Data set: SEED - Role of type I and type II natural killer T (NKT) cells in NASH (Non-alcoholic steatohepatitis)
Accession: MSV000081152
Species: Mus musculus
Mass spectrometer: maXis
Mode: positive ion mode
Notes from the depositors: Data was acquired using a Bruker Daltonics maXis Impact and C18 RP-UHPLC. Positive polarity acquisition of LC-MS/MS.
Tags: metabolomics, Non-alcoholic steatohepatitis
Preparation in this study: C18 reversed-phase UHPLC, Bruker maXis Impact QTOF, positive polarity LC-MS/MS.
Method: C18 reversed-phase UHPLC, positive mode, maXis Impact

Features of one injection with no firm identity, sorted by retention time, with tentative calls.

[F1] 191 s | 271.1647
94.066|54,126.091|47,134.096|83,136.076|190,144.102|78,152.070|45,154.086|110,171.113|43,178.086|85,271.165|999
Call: Ion C13H23N2O4+, likely [M+H]+ of C13H22N2O4; structure open. A better scan would help confirm this. Estimated probability 0.71.
Annotated peaks: 126.091 = C7H12NO+ | 134.096 = C9H12N+ | 136.076 = C8H10NO+ | 144.102 = C7H14NO2+ | 152.070 = C8H10NO2+ | 154.086 = C8H12NO2+ | 171.113 = C8H15N2O2+ | 178.086 = C10H12NO2+ loss of C3H11NO2 | 271.165 = C13H23N2O4+ (precursor)

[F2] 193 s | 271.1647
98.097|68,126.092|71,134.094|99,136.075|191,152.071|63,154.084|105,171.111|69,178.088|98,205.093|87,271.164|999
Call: Ion C13H23N2O4+, likely [M+H]+ of C13H22N2O4; structure open. A better scan would help confirm this. Estimated probability 0.73.
Annotated peaks: 98.097 = C6H12N+ | 126.092 = C7H12NO+ | 136.075 = C8H10NO+ | 152.071 = C8H10NO2+ | 271.164 = C13H23N2O4+ (precursor)

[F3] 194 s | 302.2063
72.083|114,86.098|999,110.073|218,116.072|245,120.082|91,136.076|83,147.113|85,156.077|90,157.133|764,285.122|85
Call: The ion is C14H28N3O4+. A better scan would help confirm this.

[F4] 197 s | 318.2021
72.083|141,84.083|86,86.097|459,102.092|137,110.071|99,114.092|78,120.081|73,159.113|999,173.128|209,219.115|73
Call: Ion C14H28N3O5+, likely [M+H]+ of C14H27N3O5; structure open. A better scan would help confirm this. Estimated probability 0.92.
Possible structures for C14H27N3O5 [M+H]+ (probability): 7% Ser-Val-Leu, CC(C)CC(NC(=O)C(NC(=O)C(N)CO)C(C)C)C(=O)O | 5% Ser-Val-Ile, CCC(C)C(NC(=O)C(NC(=O)C(N)CO)C(C)C)C(=O)O | 3% Ser-Leu-Val, CC(C)CC(NC(=O)C(N)CO)C(=O)NC(C(=O)O)C(C)C | 85% not listed
Annotated peaks: 110.071 = C5H8N3+ | 114.092 = C6H12NO+ | 120.081 = C8H10N+ | 159.113 = C7H15N2O2+ | 173.128 = C8H17N2O2+

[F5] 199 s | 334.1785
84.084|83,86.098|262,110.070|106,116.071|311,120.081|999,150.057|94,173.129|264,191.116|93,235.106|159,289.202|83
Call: Low-mass fragments fit 120.081 C8H10N+, 116.071 C5H10NO2+. Possible markers: 120.081 (phenylalanine immonium).

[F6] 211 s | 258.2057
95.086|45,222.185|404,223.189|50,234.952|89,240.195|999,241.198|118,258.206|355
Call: Ion C14H28NO3+, likely [M+H]+ of C14H27NO3; structure open. A better scan would help confirm this. Estimated probability 0.90.
Annotated peaks: 95.086 = C7H11+ | 222.185 = C14H24NO+ loss of 2 H2O | 240.195 = C14H26NO2+ loss of H2O | 258.206 = C14H28NO3+ (precursor)

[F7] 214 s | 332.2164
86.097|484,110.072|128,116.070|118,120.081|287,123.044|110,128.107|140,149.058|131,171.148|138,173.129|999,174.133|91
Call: Ion C15H30N3O5+, likely [M+H]+ of C15H29N3O5; structure open. A better scan would help confirm this. Estimated probability 0.87.
Annotated peaks: 86.097 = C5H12N+ | 110.072 = C5H8N3+ | 116.070 = C5H10NO2+ | 120.081 = C8H10N+ | 123.044 = C7H7O2+ | 128.107 = C7H14NO+ | 149.058 = C7H7N3O+• | 171.148 = C9H19N2O+ | 173.129 = C8H17N2O2+

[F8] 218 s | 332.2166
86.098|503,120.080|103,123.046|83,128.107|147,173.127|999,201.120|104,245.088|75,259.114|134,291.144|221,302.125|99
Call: Tentative composition C15H30N3O5+. Estimated probability 0.68.
Possible structures for C15H29N3O5 [M+H]+ (probability): 15% Ser-Leu-Leu, CC(C)CC(NC(=O)C(CC(C)C)NC(=O)C(N)CO)C(=O)O | 4% Ser-Ile-Ile, CCC(C)C(NC(=O)C(NC(=O)C(N)CO)C(C)CC)C(=O)O | 4% Thr-Val-Leu, CC(C)CC(NC(=O)C(NC(=O)C(N)C(C)O)C(C)C)C(=O)O | 4% Ser-Ile-Leu, CCC(C)C(NC(=O)C(N)CO)C(=O)NC(CC(C)C)C(=O)O | 3% Ser-Leu-Ile, CCC(C)C(NC(=O)C(CC(C)C)NC(=O)C(N)CO)C(=O)O | 70% not listed
Annotated peaks: 120.080 = C8H10N+ | 128.107 = C7H14NO+ | 173.127 = C8H17N2O2+

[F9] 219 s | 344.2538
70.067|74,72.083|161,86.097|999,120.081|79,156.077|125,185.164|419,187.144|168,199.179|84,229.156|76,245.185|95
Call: [M+H]+ of C17H33N3O4; a weak lead is Val-Leu-Ile, CCC(C)C(NC(=O)C(CC(C)C)NC(=O)C(N)C(C)C)C(=O)O or something close to it. Class: Polypeptides. Estimated probability 0.51.
Possible structures for C17H33N3O4 [M+H]+ (probability): 6% Val-Ile-Ile, CCC(C)C(NC(=O)C(NC(=O)C(N)C(C)C)C(C)CC)C(=O)O | 4% Val-Ile-Leu, CCC(C)C(NC(=O)C(N)C(C)C)C(=O)NC(CC(C)C)C(=O)O | 3% Val-Leu-Ile, CCC(C)C(NC(=O)C(CC(C)C)NC(=O)C(N)C(C)C)C(=O)O | 87% not listed
Annotated peaks: 86.097 = C5H12N+ | 120.081 = C8H10N+ | 156.077 = C6H10N3O2+ | 185.164 = C10H21N2O+ | 187.144 = C9H19N2O2+ | 245.185 = C12H25N2O3+ loss of C5H9NO

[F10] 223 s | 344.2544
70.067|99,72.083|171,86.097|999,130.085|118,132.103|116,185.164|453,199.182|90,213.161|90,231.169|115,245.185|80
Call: Ion C17H34N3O4+, likely [M+H]+ of C17H33N3O4; structure open. A better scan would help confirm this. Estimated probability 0.91.
Annotated peaks: 86.097 = C5H12N+ | 185.164 = C10H21N2O+

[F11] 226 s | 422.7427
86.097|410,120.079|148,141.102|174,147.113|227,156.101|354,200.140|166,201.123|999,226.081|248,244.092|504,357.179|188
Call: Low-mass fragments fit 147.113 C6H15N2O2+, 141.102 C7H13N2O+, 86.097 C5H12N+. Possible markers: 86.097 (leucine or isoleucine immonium).

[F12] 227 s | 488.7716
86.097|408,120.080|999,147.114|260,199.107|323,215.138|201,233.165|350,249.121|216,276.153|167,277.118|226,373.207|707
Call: Low-mass fragments fit 120.080 C8H10N+. Possible markers: 120.080 (phenylalanine immonium).

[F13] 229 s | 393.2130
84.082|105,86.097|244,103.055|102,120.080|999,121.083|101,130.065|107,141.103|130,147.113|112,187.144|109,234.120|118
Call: [M+H]+ of C19H28N4O5; a weak lead is Leu-Asn-Phe, CC(C)CC(N)C(=O)NC(CC(N)=O)C(=O)NC(Cc1ccccc1)C(=O)O or something close to it. Estimated probability 0.51.
Annotated peaks: 84.082 = C5H10N+ | 86.097 = C5H12N+ | 120.080 = C8H10N+ | 130.065 = C9H8N+ | 141.103 = C7H13N2O+ | 147.113 = C6H15N2O2+ | 187.144 = C9H19N2O2+

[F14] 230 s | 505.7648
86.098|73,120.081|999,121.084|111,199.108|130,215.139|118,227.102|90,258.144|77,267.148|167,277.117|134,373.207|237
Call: Low-mass fragments fit 120.081 C8H10N+. Possible markers: 120.081 (phenylalanine immonium).

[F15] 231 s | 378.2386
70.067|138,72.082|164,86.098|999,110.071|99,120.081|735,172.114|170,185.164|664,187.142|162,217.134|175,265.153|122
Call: Tentative composition C20H32N3O4+. A better scan would help confirm this.

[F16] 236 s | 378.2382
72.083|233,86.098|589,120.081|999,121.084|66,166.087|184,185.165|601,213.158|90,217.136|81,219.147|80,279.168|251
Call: [M+H]+ of C20H31N3O4; a weak lead is Val-Leu-Phe, CC(C)CC(NC(=O)C(N)C(C)C)C(=O)NC(Cc1ccccc1)C(=O)O or something close to it. A better scan would help confirm this. Estimated probability 0.51.
Possible structures for C20H31N3O4 [M+H]+ (probability): 9% Val-Leu-Phe, CC(C)CC(NC(=O)C(N)C(C)C)C(=O)NC(Cc1ccccc1)C(=O)O | 5% Val-Ile-Phe, CCC(C)C(NC(=O)C(N)C(C)C)C(=O)NC(Cc1ccccc1)C(=O)O | 4% Leu-Val-Phe, CC(C)CC(N)C(=O)NC(C(=O)NC(Cc1ccccc1)C(=O)O)C(C)C | 3% Ile-Val-Phe, CCC(C)C(N)C(=O)NC(C(=O)NC(Cc1ccccc1)C(=O)O)C(C)C | 79% not listed
Annotated peaks: 120.081 = C8H10N+ | 185.165 = C10H21N2O+

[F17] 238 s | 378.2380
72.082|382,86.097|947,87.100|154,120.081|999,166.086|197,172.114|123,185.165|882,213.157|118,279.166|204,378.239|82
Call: [M+H]+ of C20H31N3O4; a weak lead is Val-Ile-Phe, CCC(C)C(NC(=O)C(N)C(C)C)C(=O)NC(Cc1ccccc1)C(=O)O or something close to it. Class: Polypeptides. Estimated probability 0.52.
Possible structures for C20H31N3O4 [M+H]+ (probability): 19% Val-Leu-Phe, CC(C)CC(NC(=O)C(N)C(C)C)C(=O)NC(Cc1ccccc1)C(=O)O | 8% Val-Ile-Phe, CCC(C)C(NC(=O)C(N)C(C)C)C(=O)NC(Cc1ccccc1)C(=O)O | 73% not listed
Annotated peaks: 86.097 = C5H12N+ | 120.081 = C8H10N+ | 166.086 = C9H12NO2+ | 185.165 = C10H21N2O+ | 378.239 = C20H32N3O4+ (precursor)

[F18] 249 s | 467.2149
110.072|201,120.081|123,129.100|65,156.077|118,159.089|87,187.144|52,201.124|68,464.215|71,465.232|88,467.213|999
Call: Ion C24H32N2NaO6+, likely [M+Na]+ of C24H32N2O6; structure open. Another ion of the same compound would help confirm this. Estimated probability 0.71.
Annotated peaks: 120.081 = C8H10N+ | 159.089 = C8H12N2Na+ | 187.144 = C9H19N2O2+ | 201.124 = C12H18NaO+ | 467.213 = C24H32N2NaO6+ (precursor)

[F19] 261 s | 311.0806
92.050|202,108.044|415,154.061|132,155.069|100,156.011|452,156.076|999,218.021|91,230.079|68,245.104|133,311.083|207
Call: Likely Sulfadimethoxine, COc1cc(NS(=O)(=O)c2ccc(N)cc2)nc(OC)n1 (C12H14N4O4S, [M+H]+). Class: Benzene and substituted derivatives. Estimated probability 0.79.
Possible structures for C12H14N4O4S [M+H]+ (probability): 79% Sulfadimethoxine, COc1cc(NS(=O)(=O)c2ccc(N)cc2)nc(OC)n1 | 9% sulphamoprine, COc1cc(OC)nc(NS(=O)(=O)c2ccc(N)cc2)n1 | 5% Sulfadoxine, COc1ncnc(NS(=O)(=O)c2ccc(N)cc2)c1OC | 7% not listed
Annotated peaks: 92.050 = C6H6N+ from *c1ccc(N)cc1 | 108.044 = C6H6NO+ | 154.061 = C6H8N3O2+ from *Nc1cc(OC)nc(OC)n1 | 156.011 = C6H6NO2S+ from *S(=O)(=O)c1ccc(N)cc1 | 156.076 = C6H10N3O2+ from *Nc1cc(OC)nc(OC)n1 | 245.104 = C12H13N4O2+ loss of H2O2S | 311.083 = C12H15N4O4S+ (precursor)

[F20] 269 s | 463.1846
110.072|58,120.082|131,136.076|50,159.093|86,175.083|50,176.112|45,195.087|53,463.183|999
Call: Likely Diferuloyl putrescine, COc1cc(C=CC(=O)NCCCCNC(=O)C=Cc2ccc(O)c(OC)c2)ccc1O (C24H28N2O6, [M+Na]+). Another ion of the same compound would help confirm this. Estimated probability 0.71.
Annotated peaks: 120.082 = C8H10N+ | 136.076 = C8H10NO+ | 175.083 = C8H12N2NaO+ | 463.183 = C24H28N2NaO6+ (precursor)

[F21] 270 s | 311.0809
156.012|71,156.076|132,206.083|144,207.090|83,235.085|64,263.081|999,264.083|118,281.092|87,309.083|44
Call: The ion is C12H15N4O4S+.

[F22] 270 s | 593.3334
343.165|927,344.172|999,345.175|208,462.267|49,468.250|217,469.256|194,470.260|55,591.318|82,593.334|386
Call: Ion C33H45N4O6+, likely [M+H]+ of C33H44N4O6; structure open. Class: Tetrapyrroles and derivatives. Estimated probability 0.73.
Possible structures for C33H44N4O6 [M+H]+ (probability): 16% CCC1=C(C)C(Cc2[nH]c(C=C3N=C(CC4NC(=O)C(C)C4CC)C(C)=C3CCC(=O)O)c(CCC(=O)O)c2C)NC1=O (in silico) | 84% not listed
Annotated peaks: 343.165 = C19H23N2O4+ | 344.172 = C19H24N2O4+• | 468.250 = C26H34N3O5+ | 593.334 = C33H45N4O6+ (precursor)

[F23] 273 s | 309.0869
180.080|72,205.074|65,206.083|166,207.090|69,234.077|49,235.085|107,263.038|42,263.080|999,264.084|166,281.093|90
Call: Likely Flazin, O=C(O)c1cc2c([nH]c3ccccc32)c(-c2ccc(CO)o2)n1 (C17H12N2O4, [M+H]+). Class: Harmala alkaloids. Estimated probability 0.81.
Possible structures for C17H12N2O4 [M+H]+ (probability): 81% Flazin, O=C(O)c1cc2c([nH]c3ccccc32)c(-c2ccc(CO)o2)n1 | 19% not listed
Annotated peaks: 180.080 = C13H10N+ | 206.083 = C14H10N2+• | 235.085 = C15H11N2O+ loss of C2H2O3 | 263.080 = C16H11N2O2+ loss of CH2O2

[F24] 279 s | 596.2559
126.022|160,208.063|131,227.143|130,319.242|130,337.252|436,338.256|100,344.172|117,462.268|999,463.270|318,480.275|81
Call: [M+H]+ of C26H45NO10S2; a weak lead is 3-Sulfocholyltaurine, CC(CCC(=O)NCCS(=O)(=O)O)C1CCC2C3C(O)CC4CC(OS(=O)(=O)O)CCC4(C)C3CC(O)C12C or something close to it. Class: Steroids and steroid derivatives. Estimated probability 0.52.
Possible structures for C26H45NO10S2 [M+H]+ (probability): 40% 3-Sulfocholyltaurine, CC(CCC(=O)NCCS(=O)(=O)O)C1CCC2C3C(O)CC4CC(OS(=O)(=O)O)CCC4(C)C3CC(O)C12C | 13% CC(CCC(=O)NCCS(=O)(=O)O)C1CCC2C3C(OS(=O)(=O)O)CC4CC(O)CCC4(C)C3CC(O)C12C | 6% CC(CCC(=O)NCCS(=O)(=O)O)C1CCC2C3C(OS(=O)(=O)O)C(O)C4CC(O)CCC4(C)C3CCC12C | 41% not listed
Annotated peaks: 126.022 = C2H8NO3S+ | 208.063 = C7H14NO4S+ | 227.143 = C16H19O+ | 319.242 = C24H31+ | 337.252 = C24H33O+ | 462.268 = C22H40NO9+

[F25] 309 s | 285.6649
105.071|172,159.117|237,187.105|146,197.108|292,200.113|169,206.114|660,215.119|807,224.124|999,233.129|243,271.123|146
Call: No confident match or formula.

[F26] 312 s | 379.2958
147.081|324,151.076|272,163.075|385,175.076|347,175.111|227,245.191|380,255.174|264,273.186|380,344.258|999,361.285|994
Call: Ion C22H39N2O3+, likely [M+H]+ of C22H38N2O3; structure open. Estimated probability 0.77.
Annotated peaks: 147.081 = C10H11O+ | 151.076 = C9H11O2+ | 163.075 = C10H11O2+ | 175.076 = C11H11O2+ | 175.111 = C12H15O+ | 245.191 = C17H25O+ | 344.258 = C22H34NO2+ loss of H2O + NH3 | 361.285 = C22H37N2O2+ loss of H2O

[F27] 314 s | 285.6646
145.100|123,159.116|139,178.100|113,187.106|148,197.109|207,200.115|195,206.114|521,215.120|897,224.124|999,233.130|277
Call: No annotation.

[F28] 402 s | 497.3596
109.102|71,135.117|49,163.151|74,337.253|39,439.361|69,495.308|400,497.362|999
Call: Low-mass fragments fit 135.117 C10H15+, 109.102 C8H13+.

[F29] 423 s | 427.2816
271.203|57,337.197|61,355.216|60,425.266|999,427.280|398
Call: The ion is C25H40NaO4+. Another ion of the same compound would help confirm this.

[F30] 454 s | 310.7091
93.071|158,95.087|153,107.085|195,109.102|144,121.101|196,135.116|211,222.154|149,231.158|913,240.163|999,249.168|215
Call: Low-mass fragments fit 107.085 C8H11+.
